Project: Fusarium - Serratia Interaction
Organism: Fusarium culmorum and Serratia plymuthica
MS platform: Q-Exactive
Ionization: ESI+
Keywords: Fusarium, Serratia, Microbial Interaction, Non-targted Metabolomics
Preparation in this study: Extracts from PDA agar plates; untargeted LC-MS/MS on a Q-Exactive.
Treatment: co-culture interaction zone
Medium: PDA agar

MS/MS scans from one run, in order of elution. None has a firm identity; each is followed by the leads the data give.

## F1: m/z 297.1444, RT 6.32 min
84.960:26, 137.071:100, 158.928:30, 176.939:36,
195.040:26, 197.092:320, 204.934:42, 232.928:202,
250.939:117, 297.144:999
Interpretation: Ion formula probably C14H21N2O5+. Estimated probability 0.51.
Peak assignments: 137.071: C7H9N2O+ | 195.040: C8H7N2O4+ | 197.092: C9H13N2O3+ | 297.144: precursor

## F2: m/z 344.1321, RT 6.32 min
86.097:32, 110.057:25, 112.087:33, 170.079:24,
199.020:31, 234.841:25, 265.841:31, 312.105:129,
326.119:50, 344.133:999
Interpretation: Ion formula probably C13H23NNaO8+. Estimated probability 0.51.
Peak assignments: 86.097: C5H12N+ | 170.079: C6H13NNaO3+ | 199.020: C6H8NaO6+ | 312.105: C12H19NNaO7+ (CH4O lost) | 326.119: C13H21NNaO7+ (H2O lost) | 344.133: precursor

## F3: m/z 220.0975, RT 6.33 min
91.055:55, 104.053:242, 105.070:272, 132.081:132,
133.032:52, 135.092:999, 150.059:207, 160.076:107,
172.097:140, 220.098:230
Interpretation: Ion formula probably C12H14NO3+. The call may need more than this one scan. Much of the strong signal is not assigned to this ion.

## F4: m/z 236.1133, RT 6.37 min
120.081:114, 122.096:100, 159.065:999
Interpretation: Likely triacetin, CC(=O)OCC(COC(C)=O)OC(C)=O or a close isomer (C9H14O6, [M+NH4]+). Estimated probability 0.83.
Peak assignments: 159.065: C7H11O4+ (C2H7NO2 lost)
Ranked candidates for C9H14O6 [M+NH4]+: triacetin, CC(=O)OCC(COC(C)=O)OC(C)=O (0.44) | something else (0.56)

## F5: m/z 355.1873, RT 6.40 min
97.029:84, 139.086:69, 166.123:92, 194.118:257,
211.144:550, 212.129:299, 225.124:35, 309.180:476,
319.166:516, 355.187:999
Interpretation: C17H27N2O6+; most likely C17H26N2O6 as [M+H]+. No structure assigned. Estimated probability 0.83.
Peak assignments: 97.029: C5H5O2+ | 139.086: C7H11N2O+ | 166.123: C10H16NO+ | 194.118: C11H16NO2+ | 211.144: C11H19N2O2+ | 212.129: C11H18NO3+ | 225.124: C11H17N2O3+ | 309.180: C16H25N2O4+ (CH2O2 lost) | 319.166: C17H23N2O4+ (2 H2O lost) | 355.187: precursor
Ranked candidates for C17H26N2O6 [M+H]+: CC(C)CC1C(=O)N2CCCC2C2(O)OC(C(=O)O)(C(C)C)C(=O)N12 (0.27) | something else (0.73)

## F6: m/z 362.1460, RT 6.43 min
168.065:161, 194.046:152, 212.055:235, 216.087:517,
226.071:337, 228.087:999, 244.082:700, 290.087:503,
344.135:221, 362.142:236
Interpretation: C15H24NO9+; most likely C15H23NO9 as [M+H]+. No structure assigned. Estimated probability 0.85.
Peak assignments: 168.065: C8H10NO3+ | 194.046: C9H8NO4+ | 212.055: C9H10NO5+ | 216.087: C9H14NO5+ | 226.071: C10H12NO5+ | 228.087: C10H14NO5+ | 244.082: C10H14NO6+ | 290.087: C11H16NO8+ (C4H8O lost) | 344.135: C15H22NO8+ (H2O lost) | 362.142: precursor

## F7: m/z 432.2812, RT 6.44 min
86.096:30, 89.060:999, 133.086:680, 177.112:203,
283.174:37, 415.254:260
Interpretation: Likely Nonaethylene glycol, OCCOCCOCCOCCOCCOCCOCCOCCOCCO (C18H38O10, [M+NH4]+). Class: Organooxygen compounds. Estimated probability 0.87.
Peak assignments: 89.060: C4H9O2+ | 133.086: C6H13O3+ | 177.112: C8H17O4+ | 415.254: C18H39O10+ (NH3 lost)
Ranked candidates for C18H38O10 [M+NH4]+: Nonaethylene glycol, OCCOCCOCCOCCOCCOCCOCCOCCOCCO (0.87) | something else (0.13)

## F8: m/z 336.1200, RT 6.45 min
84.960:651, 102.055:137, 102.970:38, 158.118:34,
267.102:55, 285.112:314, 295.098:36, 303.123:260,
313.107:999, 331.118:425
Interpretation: Probably not a sample metabolite as such: calcium adduct ion, CaC11H24N2O7+. Estimated probability 0.58.
